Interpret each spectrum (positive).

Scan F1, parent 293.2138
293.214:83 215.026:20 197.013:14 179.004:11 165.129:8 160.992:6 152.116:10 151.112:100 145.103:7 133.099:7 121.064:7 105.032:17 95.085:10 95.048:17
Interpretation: Composition C18H29O3+; not identified further. This scan alone may not settle the call. Eluted at 6.3 min.
Structure candidates for C18H28O3 [M+H]+, most likely first: FA 18:4+1O, CCC=CCC1C(=O)C=CC1CCCCCCCC(=O)O: 6%; 8-[5-[(E)-hex-1-enyl]furan-2-yl]octanoic acid, CCCCC=Cc1ccc(CCCCCCCC(=O)O)o1: 5%; not listed: 89%

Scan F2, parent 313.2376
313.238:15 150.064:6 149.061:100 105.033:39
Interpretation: Ion formula probably C18H33O4+. The call may need more than this one scan. Eluted at 6.3 min.

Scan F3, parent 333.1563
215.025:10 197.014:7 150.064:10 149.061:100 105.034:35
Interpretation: Ion formula probably C16H21N4O4+. The call may need more than this one scan. Eluted at 6.1 min.
Structure candidates for C16H20N4O4 [M+H]+, most likely first: Glutaminyl-tryptophan, NC(=O)CCC(N)C(=O)NC(Cc1c[nH]c2ccccc12)C(=O)O: 33%; not listed: 67%

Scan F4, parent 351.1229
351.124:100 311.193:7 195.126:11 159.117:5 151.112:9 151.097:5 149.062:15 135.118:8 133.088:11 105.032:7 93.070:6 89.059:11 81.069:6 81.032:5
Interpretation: Composition C21H19O5+; not identified further. This scan alone may not settle the call. Eluted at 6.4 min.

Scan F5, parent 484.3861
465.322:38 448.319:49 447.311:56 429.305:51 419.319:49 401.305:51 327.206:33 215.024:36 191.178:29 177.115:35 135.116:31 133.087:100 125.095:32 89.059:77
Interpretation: Ion formula probably C24H54NO8+. This scan alone may not settle the call. Eluted at 6.4 min.

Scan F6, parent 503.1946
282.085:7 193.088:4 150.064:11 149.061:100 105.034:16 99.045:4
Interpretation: Likely formula C26H30O10 ([M+H]+, ion C26H31O10+). This scan alone may not settle the call. Eluted at 6.2 min.
Structure candidates for C26H30O10 [M+H]+, most likely first: O=C(CCC(=O)OCCOCCOC(=O)c1ccccc1)OCCOCCOC(=O)c1ccccc1 (in silico): 20%; not listed: 80%

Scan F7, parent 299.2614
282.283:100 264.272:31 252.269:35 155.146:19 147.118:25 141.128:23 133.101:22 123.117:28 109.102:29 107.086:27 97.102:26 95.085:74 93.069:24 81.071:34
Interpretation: Ion formula probably C18H35O3+. This scan alone may not settle the call. Eluted at 6.2 min.
Structure candidates for C18H34O3 [M+H]+, most likely first: 9-Oxooctadecanoic acid, CCCCCCCCCC(=O)CCCCCCCC(=O)O: 30%; 10-Oxooctadecanoic acid, CCCCCCCCC(=O)CCCCCCCCC(=O)O: 4%; FA 18:1+1O, CCCCCCCCC1OC1CCCCCCCC(=O)O: 3%; not listed: 63%

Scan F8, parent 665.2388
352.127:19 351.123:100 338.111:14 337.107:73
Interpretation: Candidate ion formulas, none certain: C32H42O13P+ (score 0.16, explains 96%). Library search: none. Eluted at 6.4 min.

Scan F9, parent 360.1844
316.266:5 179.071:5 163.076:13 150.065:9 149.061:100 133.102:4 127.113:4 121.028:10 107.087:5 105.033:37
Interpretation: Ion formula probably C20H26NO5+. Eluted at 6.0 min.

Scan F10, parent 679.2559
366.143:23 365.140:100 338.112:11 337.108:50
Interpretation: Candidate ion formulas, none certain: C38H40NaO10+ (score 0.09, explains 92%). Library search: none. Eluted at 6.2 min.

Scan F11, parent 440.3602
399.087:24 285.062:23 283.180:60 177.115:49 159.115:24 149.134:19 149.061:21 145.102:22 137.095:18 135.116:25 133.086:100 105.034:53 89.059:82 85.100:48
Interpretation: Ion formula probably C22H50NO7+. Eluted at 6.4 min.

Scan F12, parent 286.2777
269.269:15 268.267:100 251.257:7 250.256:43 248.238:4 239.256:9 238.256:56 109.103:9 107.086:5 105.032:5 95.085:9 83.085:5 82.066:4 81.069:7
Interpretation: Losses from the precursor: H2O to 268.267, 2 H2O to 250.256. Ion formula probably C17H36NO2+. This scan alone may not settle the call. Eluted at 6.0 min.

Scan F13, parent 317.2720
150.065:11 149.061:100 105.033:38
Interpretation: Likely formula C18H36O4 ([M+H]+, ion C18H37O4+). Eluted at 6.2 min.

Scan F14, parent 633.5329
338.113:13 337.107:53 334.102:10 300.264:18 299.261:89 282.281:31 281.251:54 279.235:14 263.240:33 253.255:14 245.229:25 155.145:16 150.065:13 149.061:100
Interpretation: Ion formula probably C36H73O8+. This scan alone may not settle the call. Eluted at 6.3 min.

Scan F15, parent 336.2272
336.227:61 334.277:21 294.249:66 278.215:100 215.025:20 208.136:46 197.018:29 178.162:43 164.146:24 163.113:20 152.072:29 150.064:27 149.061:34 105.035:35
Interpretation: Fragments with one fitting formula: 163.113 C11H15O+. No formula scored well. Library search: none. Eluted at 5.9 min.

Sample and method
Sample origin: Homo sapiens
Acquired on: maXis
Preparation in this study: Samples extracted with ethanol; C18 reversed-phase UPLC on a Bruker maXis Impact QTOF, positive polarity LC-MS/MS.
Material: feces
Clinical group: healthy late preterm infant
Method: C18 RP-UPLC maXis Impact positive mode
Repository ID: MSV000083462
